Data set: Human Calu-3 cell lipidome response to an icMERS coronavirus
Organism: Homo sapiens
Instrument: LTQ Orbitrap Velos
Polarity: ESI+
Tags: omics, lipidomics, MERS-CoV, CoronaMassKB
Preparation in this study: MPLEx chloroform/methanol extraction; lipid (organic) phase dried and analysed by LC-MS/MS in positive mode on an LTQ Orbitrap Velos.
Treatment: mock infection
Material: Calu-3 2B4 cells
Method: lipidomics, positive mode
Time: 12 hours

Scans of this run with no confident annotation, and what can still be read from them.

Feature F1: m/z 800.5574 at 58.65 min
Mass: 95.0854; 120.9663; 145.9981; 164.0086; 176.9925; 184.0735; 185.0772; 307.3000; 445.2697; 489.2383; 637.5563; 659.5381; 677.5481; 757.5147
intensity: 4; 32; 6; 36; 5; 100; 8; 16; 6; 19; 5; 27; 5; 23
label: C7H11+; -; C2H6NNaO3P+; C2H8NNaO4P+; C3H7NaO5P+; -; -; C21H39O+; C21H43NaO6P+; C25H39NaO6P+; -; -; -; C43H75NaO7P+ (C2H5N lost)
Call: Best ion formula, uncertain: C45H80NNaO7P+. Class: Glycerophospholipids. (p = 0.74)

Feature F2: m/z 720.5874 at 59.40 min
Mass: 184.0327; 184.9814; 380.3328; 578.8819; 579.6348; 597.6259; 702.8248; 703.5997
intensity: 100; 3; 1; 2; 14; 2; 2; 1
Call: Best ion formula, uncertain: C40H83NO7P+. This scan alone may not settle the call.

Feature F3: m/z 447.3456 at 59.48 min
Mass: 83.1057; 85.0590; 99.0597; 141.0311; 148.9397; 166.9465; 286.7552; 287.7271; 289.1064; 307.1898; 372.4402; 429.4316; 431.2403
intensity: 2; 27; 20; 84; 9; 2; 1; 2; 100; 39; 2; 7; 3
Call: Best ion formula, uncertain: C28H47O4+. Some main peaks are unassigned, so the spectrum may be mixed.

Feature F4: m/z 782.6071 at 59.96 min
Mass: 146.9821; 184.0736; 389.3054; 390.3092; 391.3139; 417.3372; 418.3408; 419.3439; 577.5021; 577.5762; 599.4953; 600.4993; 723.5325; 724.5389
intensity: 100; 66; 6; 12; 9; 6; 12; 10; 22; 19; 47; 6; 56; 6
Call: Best ion formula, uncertain: C45H85NO7P+. This scan alone may not settle the call.

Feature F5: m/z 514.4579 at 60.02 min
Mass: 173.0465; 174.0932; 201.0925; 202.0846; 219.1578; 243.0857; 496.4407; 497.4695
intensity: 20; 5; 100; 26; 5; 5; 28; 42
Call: Composition C32H61NNaO2+; not identified further. Another ion of the same compound would help confirm this.

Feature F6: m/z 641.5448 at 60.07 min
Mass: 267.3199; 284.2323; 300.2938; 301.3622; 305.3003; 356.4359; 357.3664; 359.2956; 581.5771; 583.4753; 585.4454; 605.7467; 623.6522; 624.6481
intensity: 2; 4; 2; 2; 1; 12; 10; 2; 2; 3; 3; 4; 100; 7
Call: Composition C37H73N2O6+; not identified further. Another ion of the same compound would help confirm this.

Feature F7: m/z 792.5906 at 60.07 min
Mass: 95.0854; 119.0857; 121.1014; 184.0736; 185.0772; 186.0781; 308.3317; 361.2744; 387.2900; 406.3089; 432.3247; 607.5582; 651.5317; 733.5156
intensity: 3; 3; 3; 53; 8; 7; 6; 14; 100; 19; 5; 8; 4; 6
label: -; -; -; C5H15NO4P+; -; -; C21H42N+; C23H37O3+; C25H39O3+; C21H45NO4P+; -; -; C36H76O7P+; C43H74O7P+ (C3H9N lost)
Call: Best ion formula, uncertain: C46H83NO7P+. Class: Glycerophospholipids. (p = 0.80)

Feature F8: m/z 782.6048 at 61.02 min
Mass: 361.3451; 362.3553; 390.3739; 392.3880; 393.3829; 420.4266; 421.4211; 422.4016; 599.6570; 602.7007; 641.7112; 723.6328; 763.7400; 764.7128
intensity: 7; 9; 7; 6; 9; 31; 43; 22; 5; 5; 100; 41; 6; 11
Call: Best ion formula, uncertain: C45H85NO7P+. This scan alone may not settle the call. Some main peaks are unassigned, so the spectrum may be mixed.

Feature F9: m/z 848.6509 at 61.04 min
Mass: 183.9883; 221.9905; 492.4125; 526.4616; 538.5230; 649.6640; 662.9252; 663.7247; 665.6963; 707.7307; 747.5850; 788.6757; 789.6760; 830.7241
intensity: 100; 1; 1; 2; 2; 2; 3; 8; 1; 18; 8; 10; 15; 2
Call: Composition C50H91NO7P+; not identified further. This scan alone may not settle the call.

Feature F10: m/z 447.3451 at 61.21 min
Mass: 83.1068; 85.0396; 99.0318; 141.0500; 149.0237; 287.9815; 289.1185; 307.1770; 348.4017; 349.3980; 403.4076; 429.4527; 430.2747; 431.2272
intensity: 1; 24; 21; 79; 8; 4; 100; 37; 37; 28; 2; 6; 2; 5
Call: Best ion formula, uncertain: C28H47O4+. This scan alone may not settle the call. Some main peaks are unassigned, so the spectrum may be mixed.

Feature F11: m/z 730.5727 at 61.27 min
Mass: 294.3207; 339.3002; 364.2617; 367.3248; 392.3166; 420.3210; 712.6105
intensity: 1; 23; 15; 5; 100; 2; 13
label: -; -; C18H39NO4P+; -; C24H42NO3+; -; -
Call: Composition C41H81NO7P+; not identified further. Class: Glycerophospholipids. This scan alone may not settle the call. (p = 0.94)

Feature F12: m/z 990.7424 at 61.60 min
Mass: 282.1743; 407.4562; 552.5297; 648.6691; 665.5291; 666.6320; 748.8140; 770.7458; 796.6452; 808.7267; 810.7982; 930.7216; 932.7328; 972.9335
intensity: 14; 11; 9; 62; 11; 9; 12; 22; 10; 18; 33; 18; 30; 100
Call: Best ion formula, uncertain: C54H104NO14+. Another ion of the same compound would help confirm this.

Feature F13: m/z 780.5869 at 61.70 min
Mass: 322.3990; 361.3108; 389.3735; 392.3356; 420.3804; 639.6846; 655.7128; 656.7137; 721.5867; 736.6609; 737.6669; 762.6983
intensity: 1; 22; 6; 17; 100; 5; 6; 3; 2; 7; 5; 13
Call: Composition C45H83NO7P+; not identified further. This scan alone may not settle the call.

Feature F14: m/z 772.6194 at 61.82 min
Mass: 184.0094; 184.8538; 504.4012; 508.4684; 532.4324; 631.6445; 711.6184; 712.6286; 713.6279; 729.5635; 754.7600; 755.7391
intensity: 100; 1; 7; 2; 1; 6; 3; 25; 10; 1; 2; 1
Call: Best ion formula, uncertain: C44H87NO7P+. Another ion of the same compound would help confirm this. Some main peaks are unassigned, so the spectrum may be mixed.

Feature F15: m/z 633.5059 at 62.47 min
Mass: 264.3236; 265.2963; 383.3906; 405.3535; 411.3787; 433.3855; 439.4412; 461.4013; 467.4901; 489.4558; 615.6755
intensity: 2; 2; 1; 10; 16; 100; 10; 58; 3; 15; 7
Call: Composition C37H70NaO6+; not identified further. This scan alone may not settle the call.

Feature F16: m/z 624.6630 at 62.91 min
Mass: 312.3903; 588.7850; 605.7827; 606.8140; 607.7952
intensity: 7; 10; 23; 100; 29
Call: Best ion formula, uncertain: C41H86NO2+. This scan alone may not settle the call.

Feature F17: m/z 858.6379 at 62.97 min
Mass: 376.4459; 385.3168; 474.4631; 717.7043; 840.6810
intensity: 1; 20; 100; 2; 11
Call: Composition C51H89NO7P+; not identified further. This scan alone may not settle the call.

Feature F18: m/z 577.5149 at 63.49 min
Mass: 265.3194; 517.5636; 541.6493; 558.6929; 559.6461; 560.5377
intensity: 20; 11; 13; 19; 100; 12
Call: Reads as inorganic or metal-containing ion. (p = 0.65)

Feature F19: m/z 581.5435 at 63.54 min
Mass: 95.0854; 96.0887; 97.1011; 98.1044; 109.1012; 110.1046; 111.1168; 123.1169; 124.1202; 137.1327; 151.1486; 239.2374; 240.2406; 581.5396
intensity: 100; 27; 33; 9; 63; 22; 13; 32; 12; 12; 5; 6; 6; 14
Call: Fragments with one fitting formula: 137.1327 C10H17+, 123.1169 C9H15+, 111.1168 C8H15+, 109.1012 C8H13+, 97.1011 C7H13+, 95.0854 C7H11+.

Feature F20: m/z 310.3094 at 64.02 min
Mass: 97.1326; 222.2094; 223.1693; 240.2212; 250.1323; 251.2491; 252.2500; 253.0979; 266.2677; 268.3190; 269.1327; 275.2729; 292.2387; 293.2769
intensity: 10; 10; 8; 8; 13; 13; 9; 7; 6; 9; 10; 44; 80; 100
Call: Best ion formula, uncertain: C20H40NO+.

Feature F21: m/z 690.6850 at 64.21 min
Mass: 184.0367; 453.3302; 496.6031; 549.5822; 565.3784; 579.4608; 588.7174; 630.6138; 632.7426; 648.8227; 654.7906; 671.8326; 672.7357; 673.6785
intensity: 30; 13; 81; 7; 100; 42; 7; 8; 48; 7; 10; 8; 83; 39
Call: Reads as inorganic or metal-containing ion. (p = 0.65)

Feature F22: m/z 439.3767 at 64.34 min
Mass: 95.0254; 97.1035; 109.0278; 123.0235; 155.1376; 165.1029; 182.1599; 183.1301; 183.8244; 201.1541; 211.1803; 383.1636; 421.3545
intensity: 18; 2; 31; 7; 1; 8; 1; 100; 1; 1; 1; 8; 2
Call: Best ion formula, uncertain: C27H51O4+. This scan alone may not settle the call.

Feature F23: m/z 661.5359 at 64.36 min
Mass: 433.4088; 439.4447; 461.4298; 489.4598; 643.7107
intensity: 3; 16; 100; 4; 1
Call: Composition C39H74NaO6+; not identified further. This scan alone may not settle the call.

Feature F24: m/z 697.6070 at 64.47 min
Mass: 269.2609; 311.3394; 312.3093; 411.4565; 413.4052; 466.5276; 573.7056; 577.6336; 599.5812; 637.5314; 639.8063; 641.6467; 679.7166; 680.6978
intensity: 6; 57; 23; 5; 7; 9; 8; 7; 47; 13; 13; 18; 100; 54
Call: Reads as inorganic or metal-containing ion. (p = 0.65)

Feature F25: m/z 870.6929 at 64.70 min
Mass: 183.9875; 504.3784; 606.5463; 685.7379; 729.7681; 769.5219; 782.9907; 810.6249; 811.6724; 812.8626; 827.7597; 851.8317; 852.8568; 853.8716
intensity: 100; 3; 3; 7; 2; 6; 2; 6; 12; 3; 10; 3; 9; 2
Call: Best ion formula, uncertain: C50H97NO8P+.

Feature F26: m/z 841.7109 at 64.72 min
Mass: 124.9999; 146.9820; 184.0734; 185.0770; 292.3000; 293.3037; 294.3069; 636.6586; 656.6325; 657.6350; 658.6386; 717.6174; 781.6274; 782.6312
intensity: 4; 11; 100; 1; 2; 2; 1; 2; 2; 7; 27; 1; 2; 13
label: C2H6O4P+; -; C5H15NO4P+; -; -; -; -; -; -; C48H81+; -; -; -; -
Call: Likely the lipid SM 44:2;O2 (C49H97N2O6P, [M+H]+). This scan alone may not settle the call. (p = 0.75)

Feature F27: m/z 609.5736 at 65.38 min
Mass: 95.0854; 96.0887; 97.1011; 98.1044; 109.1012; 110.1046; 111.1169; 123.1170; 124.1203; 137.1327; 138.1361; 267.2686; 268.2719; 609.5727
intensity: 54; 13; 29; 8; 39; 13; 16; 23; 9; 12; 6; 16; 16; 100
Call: Fragments with one fitting formula: 137.1327 C10H17+, 123.1170 C9H15+, 111.1169 C8H15+, 109.1012 C8H13+, 97.1011 C7H13+, 95.0854 C7H11+.

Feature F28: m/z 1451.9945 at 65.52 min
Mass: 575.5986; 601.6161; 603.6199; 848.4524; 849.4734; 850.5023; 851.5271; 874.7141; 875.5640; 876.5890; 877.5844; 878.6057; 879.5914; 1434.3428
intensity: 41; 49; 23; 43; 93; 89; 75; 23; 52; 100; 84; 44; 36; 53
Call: Best ion formula, uncertain: C81H145O17P2+. Another ion of the same compound would help confirm this. Some main peaks are unassigned, so the spectrum may be mixed.

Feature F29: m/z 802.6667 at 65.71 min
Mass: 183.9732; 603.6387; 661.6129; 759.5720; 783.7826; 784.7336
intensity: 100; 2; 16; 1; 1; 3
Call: Best ion formula, uncertain: C46H93NO7P+. This scan alone may not settle the call. Some main peaks are unassigned, so the spectrum may be mixed.
